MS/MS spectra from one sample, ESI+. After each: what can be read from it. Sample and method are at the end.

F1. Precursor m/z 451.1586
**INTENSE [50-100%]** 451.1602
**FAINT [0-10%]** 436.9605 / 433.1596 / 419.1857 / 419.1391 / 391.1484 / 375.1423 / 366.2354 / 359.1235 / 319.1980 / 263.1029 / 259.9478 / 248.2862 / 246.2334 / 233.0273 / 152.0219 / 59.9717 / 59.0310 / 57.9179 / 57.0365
The ion is C22H27O10+. A better scan would help confirm this. Retention time: 4.6 min.

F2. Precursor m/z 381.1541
**INTENSE [50-100%]** 381.1512 [C19H25O8+ (precursor)]
**MODERATE [10-50%]** 363.1413 [C19H23O7+ (loss of H2O)] / 349.1403 / 321.1390 / 303.1232
**FAINT [0-10%]** 353.1399 / 345.1315 [C19H21O6+ (loss of 2 H2O)] / 335.1518 / 331.1208 / 317.1384 [C18H21O5+ (loss of CH2O2 + H2O)] / 313.1068 [C18H17O5+ (loss of CH8O3)] / 307.1322 / 299.1269 [C18H19O4+ (loss of CH6O4)] / 289.1410 / 289.1064 [C16H17O5+ (loss of C3H8O3)] / 285.1124 / 275.1235 / 271.0961 [C16H15O4+] / 261.1091 / 257.1162 [C16H17O3+] / 243.1007 [C15H15O3+] / 233.1165 [C14H17O3+] / 231.1007 [C14H15O3+] / 229.1227 / 219.1010 [C13H15O3+] / 215.1067 [C14H15O2+] / 205.0850 [C12H13O3+] / 201.0905 [C13H13O2+]
C19H25O8+; most likely C19H24O8 as [M+H]+. No structure assigned. Estimated probability 0.91. Retention time: 5.0 min.

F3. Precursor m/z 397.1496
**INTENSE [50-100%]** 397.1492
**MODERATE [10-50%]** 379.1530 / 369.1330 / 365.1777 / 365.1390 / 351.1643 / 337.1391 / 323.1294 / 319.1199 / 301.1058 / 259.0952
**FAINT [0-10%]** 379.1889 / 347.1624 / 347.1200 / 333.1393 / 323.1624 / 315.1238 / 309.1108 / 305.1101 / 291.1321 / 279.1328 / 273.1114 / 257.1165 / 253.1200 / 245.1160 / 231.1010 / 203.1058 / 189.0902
Tentative composition C19H25O9+. A better scan would help confirm this. Retention time: 4.6 min.

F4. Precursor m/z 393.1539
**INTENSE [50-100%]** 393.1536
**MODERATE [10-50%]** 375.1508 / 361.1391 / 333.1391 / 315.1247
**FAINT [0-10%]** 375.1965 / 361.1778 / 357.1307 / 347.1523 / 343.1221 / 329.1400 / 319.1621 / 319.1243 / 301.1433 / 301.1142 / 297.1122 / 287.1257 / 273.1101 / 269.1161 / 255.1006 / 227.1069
Tentative composition C20H25O8+. A better scan would help confirm this. Retention time: 4.9 min.

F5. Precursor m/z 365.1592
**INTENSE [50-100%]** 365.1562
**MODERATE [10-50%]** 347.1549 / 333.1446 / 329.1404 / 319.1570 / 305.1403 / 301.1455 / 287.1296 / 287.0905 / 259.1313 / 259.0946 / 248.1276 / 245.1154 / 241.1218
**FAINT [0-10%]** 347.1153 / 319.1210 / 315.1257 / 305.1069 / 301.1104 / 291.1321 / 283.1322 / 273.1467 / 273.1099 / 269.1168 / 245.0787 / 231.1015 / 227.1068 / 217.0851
C19H25O7+; most likely C19H24O7 as [M+H]+. No structure assigned. Retention time: 5.0 min.

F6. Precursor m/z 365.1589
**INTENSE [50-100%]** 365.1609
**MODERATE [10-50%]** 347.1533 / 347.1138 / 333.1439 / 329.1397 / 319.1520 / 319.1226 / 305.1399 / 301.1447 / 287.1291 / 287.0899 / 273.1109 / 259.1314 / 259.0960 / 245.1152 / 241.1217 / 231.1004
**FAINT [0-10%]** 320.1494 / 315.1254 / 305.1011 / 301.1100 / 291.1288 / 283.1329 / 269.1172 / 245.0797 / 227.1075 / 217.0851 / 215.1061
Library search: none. No confident formula. Neutral losses: CH2O2 to 319.1520. Retention time: 4.9 min.

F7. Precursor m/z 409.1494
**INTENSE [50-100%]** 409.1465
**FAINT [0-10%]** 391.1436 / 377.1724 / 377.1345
The ion is C20H25O9+. A better scan would help confirm this. Retention time: 4.5 min.

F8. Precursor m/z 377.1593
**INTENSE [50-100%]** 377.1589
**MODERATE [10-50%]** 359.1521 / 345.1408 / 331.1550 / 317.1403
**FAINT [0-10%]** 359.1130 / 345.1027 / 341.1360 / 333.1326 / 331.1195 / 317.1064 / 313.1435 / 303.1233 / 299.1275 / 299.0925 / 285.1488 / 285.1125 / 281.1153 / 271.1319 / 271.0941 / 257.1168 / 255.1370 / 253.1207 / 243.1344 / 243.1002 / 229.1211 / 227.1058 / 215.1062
C20H25O7+; most likely C20H24O7 as [M+H]+. No structure assigned. Retention time: 5.1 min.

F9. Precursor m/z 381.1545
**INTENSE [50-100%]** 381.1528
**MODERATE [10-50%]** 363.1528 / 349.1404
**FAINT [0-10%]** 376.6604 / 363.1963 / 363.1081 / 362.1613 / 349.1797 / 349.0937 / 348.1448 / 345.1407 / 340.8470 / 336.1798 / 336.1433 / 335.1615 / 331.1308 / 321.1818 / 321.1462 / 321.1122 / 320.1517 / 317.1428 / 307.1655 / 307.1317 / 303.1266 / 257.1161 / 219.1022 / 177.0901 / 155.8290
Tentative composition C19H25O8+. A better scan would help confirm this. Retention time: 4.5 min.

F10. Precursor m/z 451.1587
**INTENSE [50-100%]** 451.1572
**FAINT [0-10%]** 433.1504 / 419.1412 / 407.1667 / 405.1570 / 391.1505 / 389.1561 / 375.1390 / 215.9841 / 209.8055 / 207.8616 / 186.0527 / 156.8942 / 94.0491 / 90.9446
Tentative composition C22H27O10+. A better scan would help confirm this. Retention time: 4.8 min.

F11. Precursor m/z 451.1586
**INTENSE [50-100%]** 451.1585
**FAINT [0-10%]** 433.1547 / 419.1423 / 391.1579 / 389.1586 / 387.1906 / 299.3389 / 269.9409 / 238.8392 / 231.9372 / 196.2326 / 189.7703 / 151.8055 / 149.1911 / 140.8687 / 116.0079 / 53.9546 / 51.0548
The ion is C22H27O10+. A better scan would help confirm this. Retention time: 4.7 min.

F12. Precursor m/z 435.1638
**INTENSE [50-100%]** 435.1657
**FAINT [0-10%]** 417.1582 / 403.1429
The ion is C22H27O9+. A better scan would help confirm this. Retention time: 5.1 min.

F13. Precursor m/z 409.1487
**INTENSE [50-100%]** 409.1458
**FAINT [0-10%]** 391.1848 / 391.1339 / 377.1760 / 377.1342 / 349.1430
The ion is C20H25O9+. A better scan would help confirm this. Retention time: 4.7 min.

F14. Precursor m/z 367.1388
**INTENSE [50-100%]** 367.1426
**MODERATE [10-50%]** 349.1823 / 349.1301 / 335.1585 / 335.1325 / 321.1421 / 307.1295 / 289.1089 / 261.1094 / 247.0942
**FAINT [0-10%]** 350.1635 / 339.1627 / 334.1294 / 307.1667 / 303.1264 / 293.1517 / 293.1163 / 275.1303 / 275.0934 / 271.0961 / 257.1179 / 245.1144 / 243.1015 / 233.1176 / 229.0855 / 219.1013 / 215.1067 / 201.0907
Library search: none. No confident formula. Retention time: 4.6 min.

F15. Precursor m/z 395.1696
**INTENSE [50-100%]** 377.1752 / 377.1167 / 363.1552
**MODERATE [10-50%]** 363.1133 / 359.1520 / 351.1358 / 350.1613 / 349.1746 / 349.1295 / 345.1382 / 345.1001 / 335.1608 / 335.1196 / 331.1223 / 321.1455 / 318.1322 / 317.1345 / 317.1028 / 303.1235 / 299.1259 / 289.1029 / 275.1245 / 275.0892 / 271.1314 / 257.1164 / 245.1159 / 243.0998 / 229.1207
The ion is C20H27O8+. A better scan would help confirm this. Retention time: 4.7 min.

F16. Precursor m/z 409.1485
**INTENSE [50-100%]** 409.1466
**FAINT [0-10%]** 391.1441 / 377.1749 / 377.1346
Tentative composition C20H25O9+. A better scan would help confirm this. Retention time: 4.7 min.

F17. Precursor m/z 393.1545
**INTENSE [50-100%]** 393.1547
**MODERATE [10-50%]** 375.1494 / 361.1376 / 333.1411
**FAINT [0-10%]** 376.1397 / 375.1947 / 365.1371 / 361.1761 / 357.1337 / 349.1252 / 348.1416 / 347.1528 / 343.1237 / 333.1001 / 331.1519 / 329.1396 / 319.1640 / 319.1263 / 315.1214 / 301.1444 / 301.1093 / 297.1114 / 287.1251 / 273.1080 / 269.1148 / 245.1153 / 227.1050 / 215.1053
The ion is C20H25O8+. A better scan would help confirm this. Retention time: 4.6 min.

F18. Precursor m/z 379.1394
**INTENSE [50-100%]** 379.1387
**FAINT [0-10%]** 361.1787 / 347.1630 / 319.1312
Tentative composition C19H23O8+. A better scan would help confirm this. Retention time: 4.3 min.

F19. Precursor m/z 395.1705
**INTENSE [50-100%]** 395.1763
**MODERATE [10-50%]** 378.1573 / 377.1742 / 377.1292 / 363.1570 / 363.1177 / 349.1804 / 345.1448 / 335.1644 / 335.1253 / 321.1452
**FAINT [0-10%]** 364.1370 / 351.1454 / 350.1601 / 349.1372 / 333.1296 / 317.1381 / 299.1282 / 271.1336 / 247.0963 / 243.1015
Tentative composition C20H27O8+. A better scan would help confirm this. Retention time: 4.6 min.

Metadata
Source given for the study: environmental samples
Instrument: Q Exactive
This injection: material: deep seawater dissolved organic matter; setting: Station M, Pacific, deep water (>500 m)
Study: Refractory Dissolved Organic Matter Project - Lab
